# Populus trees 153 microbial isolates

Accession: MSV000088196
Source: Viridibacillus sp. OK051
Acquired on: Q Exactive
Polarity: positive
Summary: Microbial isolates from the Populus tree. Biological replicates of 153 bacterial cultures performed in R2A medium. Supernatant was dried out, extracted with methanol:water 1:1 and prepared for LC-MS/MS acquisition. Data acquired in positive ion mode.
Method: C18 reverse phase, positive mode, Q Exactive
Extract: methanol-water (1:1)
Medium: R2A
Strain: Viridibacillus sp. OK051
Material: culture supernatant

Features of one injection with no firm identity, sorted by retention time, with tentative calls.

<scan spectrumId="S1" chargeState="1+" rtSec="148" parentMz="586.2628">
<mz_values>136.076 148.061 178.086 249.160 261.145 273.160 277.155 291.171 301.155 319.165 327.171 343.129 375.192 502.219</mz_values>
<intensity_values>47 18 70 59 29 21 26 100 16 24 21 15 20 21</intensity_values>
<ann>"C8H10NO+" "C5H10NO4+" "C10H12NO2+" "C14H21N2O2+" "C11H21N2O5+" "C16H21N2O2+" "C15H21N2O3+" "C16H23N2O3+" "C17H21N2O3+" "C17H23N2O4+" "C19H23N2O3+" "" "C20H27N2O5+" "C25H32N3O8+ (CH8O4 lost)"</ann>
</scan>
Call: Best ion formula, uncertain: C26H40N3O12+.

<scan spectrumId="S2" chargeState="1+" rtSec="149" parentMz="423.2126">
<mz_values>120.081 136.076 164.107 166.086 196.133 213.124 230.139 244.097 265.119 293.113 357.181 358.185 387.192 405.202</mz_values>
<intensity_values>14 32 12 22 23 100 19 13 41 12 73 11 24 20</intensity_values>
<ann>"" "C8H10NO+" "C10H14NO+" "C9H12NO2+" "C11H18NO2+" "C10H17N2O3+" "C11H20NO4+" "C14H14NO3+" "C13H17N2O4+" "C14H17N2O5+" "C20H25N2O4+ (CH6O3 lost)" "" "C21H27N2O5+ (2 H2O lost)" "C21H29N2O6+ (H2O lost)"</ann>
</scan>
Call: C21H31N2O7+; most likely C21H30N2O7 as [M+H]+. No structure assigned.

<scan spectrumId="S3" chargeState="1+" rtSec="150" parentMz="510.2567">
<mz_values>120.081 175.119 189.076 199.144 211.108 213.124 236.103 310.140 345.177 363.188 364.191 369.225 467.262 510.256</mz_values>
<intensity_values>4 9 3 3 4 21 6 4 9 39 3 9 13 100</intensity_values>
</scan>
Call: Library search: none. No confident formula.
